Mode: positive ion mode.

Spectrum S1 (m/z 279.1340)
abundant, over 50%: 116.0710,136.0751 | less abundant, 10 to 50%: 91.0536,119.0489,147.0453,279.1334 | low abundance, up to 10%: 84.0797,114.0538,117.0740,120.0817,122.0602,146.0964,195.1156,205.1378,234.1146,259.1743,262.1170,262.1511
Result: [M+H]+ of C14H18N2O4; a weak lead is tyrosyl-proline, NC(Cc1ccc(O)cc1)C(=O)N1CCCC1C(=O)O or something close to it. Likely class: Carboxylic acids and derivatives. A better scan would help confirm this. Estimated probability 0.69. RT = 153 s.
Candidates for C14H18N2O4 [M+H]+, with the chance of each: tyrosyl-proline, NC(Cc1ccc(O)cc1)C(=O)N1CCCC1C(=O)O (35%); not listed (65%)

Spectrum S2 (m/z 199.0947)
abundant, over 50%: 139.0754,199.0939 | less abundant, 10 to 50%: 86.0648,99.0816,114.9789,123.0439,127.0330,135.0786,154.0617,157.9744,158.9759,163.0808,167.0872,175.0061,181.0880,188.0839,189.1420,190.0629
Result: Precursor loses CH2O2 + H2O to 135.0786. Ion formula probably C8H16NaO4+. This ion alone may not settle the call. Much of the strong signal is not assigned to this ion. RT = 153 s

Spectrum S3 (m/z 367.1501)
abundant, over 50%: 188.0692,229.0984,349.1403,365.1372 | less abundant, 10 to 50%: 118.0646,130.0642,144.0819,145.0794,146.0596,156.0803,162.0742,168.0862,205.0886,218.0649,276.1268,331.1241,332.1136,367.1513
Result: Ion formula C17H23N2O7+; adduct and structure open. A better scan would help confirm this. RT = 156 s

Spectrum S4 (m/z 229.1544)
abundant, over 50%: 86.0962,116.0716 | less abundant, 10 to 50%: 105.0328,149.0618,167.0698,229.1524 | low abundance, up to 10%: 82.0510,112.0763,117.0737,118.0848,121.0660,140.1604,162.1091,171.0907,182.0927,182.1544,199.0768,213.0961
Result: Fragment formulas: 112.0763 C6H10NO+, 105.0328 C7H5O+, 86.0962 C5H12N+. Ion C11H21N2O3+, likely [M+H]+ of C11H20N2O3; structure open. RT = 156 s

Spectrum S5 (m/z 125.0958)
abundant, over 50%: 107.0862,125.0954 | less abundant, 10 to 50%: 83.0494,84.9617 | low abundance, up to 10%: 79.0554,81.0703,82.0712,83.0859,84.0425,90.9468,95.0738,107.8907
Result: Precursor loses C2H2O to 83.0859, C3H6 to 83.0494. Ion formula C8H13O+; adduct and structure open. Likely class: Organooxygen compounds. A better scan would help confirm this. Estimated probability 0.95. RT = 157 s

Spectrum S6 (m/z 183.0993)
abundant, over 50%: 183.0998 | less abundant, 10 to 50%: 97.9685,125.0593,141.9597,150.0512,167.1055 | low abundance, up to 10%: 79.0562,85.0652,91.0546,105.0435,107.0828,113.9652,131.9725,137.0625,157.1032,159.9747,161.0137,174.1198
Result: Ion formula probably C8H16NaO3+. This ion alone may not settle the call. RT = 159 s

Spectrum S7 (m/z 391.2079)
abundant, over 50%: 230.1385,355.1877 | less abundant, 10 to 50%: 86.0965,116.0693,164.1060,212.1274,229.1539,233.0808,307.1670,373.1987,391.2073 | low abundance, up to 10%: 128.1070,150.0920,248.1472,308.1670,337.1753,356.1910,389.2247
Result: Precursor loses C6H10O5 to 229.1539. Ion formula C17H31N2O8+; adduct and structure open. A better scan would help confirm this. RT = 159 s

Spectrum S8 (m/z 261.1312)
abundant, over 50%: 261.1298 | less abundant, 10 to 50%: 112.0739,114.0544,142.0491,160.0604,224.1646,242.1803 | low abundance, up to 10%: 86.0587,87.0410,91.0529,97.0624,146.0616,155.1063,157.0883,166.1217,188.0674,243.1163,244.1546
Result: Ion formula probably C10H22NaO6+. This ion alone may not settle the call. RT = 159 s

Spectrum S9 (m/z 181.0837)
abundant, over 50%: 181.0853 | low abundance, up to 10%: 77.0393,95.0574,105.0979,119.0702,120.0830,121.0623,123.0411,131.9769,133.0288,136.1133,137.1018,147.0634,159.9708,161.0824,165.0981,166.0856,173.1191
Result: Precursor loses C2H4O2 to 121.0623. Small ions: 119.0702 C5H11O3+. No confident formula. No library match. RT = 160 s

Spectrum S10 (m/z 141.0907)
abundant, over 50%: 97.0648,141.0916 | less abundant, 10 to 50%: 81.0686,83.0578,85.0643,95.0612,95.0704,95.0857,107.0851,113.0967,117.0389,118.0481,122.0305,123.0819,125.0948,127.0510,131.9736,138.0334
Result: Precursor loses CO to 113.0967, CH2O2 to 95.0857, C2H4O2 to 81.0686. Fragment formulas: 97.0648 C6H9O+, 95.0857 C7H11+. Ion formula probably C8H13O2+. RT = 160 s

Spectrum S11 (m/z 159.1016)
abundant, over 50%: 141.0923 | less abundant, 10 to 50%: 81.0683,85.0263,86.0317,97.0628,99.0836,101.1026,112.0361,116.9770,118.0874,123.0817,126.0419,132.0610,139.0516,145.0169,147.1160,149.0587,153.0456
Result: Ion formula probably C8H15O3+. Much of the strong signal is not assigned to this ion. RT = 161 s

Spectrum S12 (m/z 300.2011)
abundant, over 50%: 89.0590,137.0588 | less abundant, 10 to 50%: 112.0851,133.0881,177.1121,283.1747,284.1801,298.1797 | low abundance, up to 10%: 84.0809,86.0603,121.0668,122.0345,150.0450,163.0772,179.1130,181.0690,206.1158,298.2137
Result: Precursor loses NH3 to 283.1747. Likely Hexaethylene glycol, OCCOCCOCCOCCOCCOCCO (C12H26O7, [M+NH4]+). A better scan would help confirm this. Estimated probability 0.77. RT = 161 s.
Candidates for C12H26O7 [M+NH4]+, with the chance of each: Hexaethylene glycol, OCCOCCOCCOCCOCCOCCO (77%); not listed (23%)

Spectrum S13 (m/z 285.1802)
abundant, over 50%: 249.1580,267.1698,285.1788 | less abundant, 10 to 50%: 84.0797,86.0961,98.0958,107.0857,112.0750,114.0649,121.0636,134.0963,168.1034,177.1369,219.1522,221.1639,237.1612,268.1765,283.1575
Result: Precursor loses H2O to 267.1698, 2 H2O to 249.1580, CH2O2 + H2O to 221.1639. Small ions: 134.0963 C9H12N+, 112.0750 C6H10NO+, 107.0857 C8H11+. No confident formula. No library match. RT = 162 s

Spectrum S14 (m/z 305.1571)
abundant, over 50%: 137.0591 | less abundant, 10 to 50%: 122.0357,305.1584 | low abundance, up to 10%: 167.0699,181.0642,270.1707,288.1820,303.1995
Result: Likely Hexaethylene glycol, OCCOCCOCCOCCOCCOCCO (C12H26O7, [M+Na]+). This ion alone may not settle the call. Estimated probability 0.79. RT = 162 s

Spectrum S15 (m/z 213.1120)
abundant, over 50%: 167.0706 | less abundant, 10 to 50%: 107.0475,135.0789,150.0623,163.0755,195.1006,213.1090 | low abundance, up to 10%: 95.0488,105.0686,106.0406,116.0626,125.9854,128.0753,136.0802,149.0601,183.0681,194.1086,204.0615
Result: Precursor loses H2O to 195.1006, C2H6O to 167.0706. Main product ions: 167.0706 C9H11O3+, 163.0755 C10H11O2+. Ion C11H17O4+, likely [M+H]+ of C11H16O4; structure open. Likely class: Phenols. Estimated probability 0.80. RT = 163 s.
Candidates for C11H16O4 [M+H]+, with the chance of each: 4-(3-hydroxypropyl)-2,6-dimethoxyphenol, COc1cc(CCCO)cc(OC)c1O (31%); ethyl 3-(2,5-dimethyl-3-oxofuran-2-yl)propanoate, CCOC(=O)CCC1(C)OC(C)=CC1=O (6%); 5-(3-Hydroxypropyl)-2,3-dimethoxyphenol, COc1cc(CCCO)cc(O)c1OC (3%); not listed (60%)

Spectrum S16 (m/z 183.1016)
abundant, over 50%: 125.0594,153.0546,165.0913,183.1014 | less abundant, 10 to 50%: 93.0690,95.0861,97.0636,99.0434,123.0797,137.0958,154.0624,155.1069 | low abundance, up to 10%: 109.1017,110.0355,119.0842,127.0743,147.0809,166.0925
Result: Precursor loses H2O to 165.0913, CO to 155.1069, CH2O2 to 137.0958, C2H4O2 to 123.0797. Main product ions: 165.0913 C10H13O2+, 153.0546 C8H9O3+, 137.0958 C9H13O+, 125.0594 C7H9O2+. Ion C10H15O3+, likely [M+H]+ of C10H14O3; structure open. Estimated probability 0.86. RT = 164 s

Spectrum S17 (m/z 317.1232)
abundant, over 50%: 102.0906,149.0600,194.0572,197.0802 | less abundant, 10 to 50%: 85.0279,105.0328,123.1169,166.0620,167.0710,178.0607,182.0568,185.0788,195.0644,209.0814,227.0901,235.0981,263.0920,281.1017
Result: Precursor loses 2 H2O to 281.1017, 3 H2O to 263.0920. Small ions: 123.1169 C9H15+, 105.0328 C7H5O+, 85.0279 C4H5O2+. No confident formula. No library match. RT = 164 s

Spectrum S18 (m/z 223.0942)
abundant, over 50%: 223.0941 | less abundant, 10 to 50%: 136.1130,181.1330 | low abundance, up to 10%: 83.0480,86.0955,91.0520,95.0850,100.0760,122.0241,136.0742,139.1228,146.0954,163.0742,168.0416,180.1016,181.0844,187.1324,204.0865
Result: Precursor loses C2H2O to 181.0844, C5H8O4 to 91.0520. Small ions: 100.0760 C5H10NO+, 95.0850 C7H11+. No confident formula. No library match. RT = 164 s

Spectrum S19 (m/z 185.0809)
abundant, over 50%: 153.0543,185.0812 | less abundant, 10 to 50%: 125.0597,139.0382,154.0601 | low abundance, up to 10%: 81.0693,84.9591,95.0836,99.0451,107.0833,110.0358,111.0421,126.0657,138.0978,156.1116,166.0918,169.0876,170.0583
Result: Precursor loses CH4O to 153.0543, C2H6O to 139.0382, C2H4O2 to 125.0597. [M+H]+ of C9H12O4; a weak lead is 3,4,5-Trimethoxyphenol, COc1cc(O)cc(OC)c1OC or something close to it. A better scan would help confirm this. Estimated probability 0.52. RT = 165 s.
Candidates for C9H12O4 [M+H]+, with the chance of each: 3,4,5-Trimethoxyphenol, COc1cc(O)cc(OC)c1OC (32%); 2,4,5-trimethoxyphenol, COc1cc(OC)c(OC)cc1O (8%); 2,3,5-trimethoxyphenol, COc1cc(O)c(OC)c(OC)c1 (6%); not listed (54%)

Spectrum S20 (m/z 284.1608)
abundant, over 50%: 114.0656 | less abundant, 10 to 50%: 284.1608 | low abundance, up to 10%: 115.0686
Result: Ion formula probably C13H22N3O4+. This ion alone may not settle the call. Estimated probability 0.51. RT = 165 s

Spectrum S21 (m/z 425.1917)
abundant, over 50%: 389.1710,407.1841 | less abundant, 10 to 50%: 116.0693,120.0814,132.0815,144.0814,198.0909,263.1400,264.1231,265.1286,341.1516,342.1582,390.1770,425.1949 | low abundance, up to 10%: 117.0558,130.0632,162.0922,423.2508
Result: Ion C20H29N2O8+, likely [M+H]+ of C20H28N2O8; structure open. Likely class: Carboxylic acids and derivatives. A better scan would help confirm this. Estimated probability 0.88. RT = 166 s.
Candidates for C20H28N2O8 [M+H]+, with the chance of each: O=C(CNC(Cc1ccccc1)C(=O)N1CCCC1C(=O)O)C(O)C(O)C(O)CO (in silico) (10%); O=C(O)C1CCCN1C(=O)C(Cc1ccccc1)NCC1(O)OC(CO)C(O)C1O (in silico) (3%); not listed (87%)

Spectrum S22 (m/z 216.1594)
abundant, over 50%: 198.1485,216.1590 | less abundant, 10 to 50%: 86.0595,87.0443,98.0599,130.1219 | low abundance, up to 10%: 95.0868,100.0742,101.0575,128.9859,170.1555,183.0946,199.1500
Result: Precursor loses H2O to 198.1485. Main product ions: 198.1485 C11H20NO2+, 87.0443 C4H7O2+. Ion C11H22NO3+, likely [M+H]+ of C11H21NO3; structure open. Likely class: Carboxylic acids and derivatives. Estimated probability 0.89. RT = 166 s

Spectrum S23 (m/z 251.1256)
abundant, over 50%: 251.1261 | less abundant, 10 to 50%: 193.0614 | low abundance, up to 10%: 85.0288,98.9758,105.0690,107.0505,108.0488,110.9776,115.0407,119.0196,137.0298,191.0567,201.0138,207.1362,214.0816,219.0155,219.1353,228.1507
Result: Ion formula probably C12H20NaO4+. This ion alone may not settle the call. RT = 168 s

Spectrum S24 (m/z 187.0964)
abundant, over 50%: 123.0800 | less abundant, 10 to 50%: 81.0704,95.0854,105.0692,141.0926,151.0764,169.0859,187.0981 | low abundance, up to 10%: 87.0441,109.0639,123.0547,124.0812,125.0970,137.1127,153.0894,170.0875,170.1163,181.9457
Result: Precursor loses H2O to 169.0859, CH2O2 + H2O to 123.0800. Ion C9H15O4+, likely [M+H]+ of C9H14O4; structure open. A better scan would help confirm this. Estimated probability 0.78. RT = 171 s

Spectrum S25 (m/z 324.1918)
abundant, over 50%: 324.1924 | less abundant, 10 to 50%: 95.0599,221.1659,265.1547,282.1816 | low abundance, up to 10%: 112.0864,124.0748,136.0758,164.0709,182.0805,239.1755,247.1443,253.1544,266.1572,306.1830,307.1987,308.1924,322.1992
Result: Precursor loses C2H2O to 282.1816. Assigned ions: 265.1547 C14H21N2O3+, 182.0805 C9H12NO3+, 95.0599 C5H7N2+. Ion formula probably C16H26N3O4+. Estimated probability 0.83. RT = 172 s

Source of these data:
Source: Homo sapiens
Instrument: maXis
Study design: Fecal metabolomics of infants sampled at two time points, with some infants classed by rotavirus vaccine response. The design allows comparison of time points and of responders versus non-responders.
Material: stool
Extract: ethanol extraction
Recent antibiotic use: <6 months
Dataset: CMI - UVA Fecal Metabolomics 10.11.2018
Tags: CMI, GNPS, Fecal, Metabolomics
Repository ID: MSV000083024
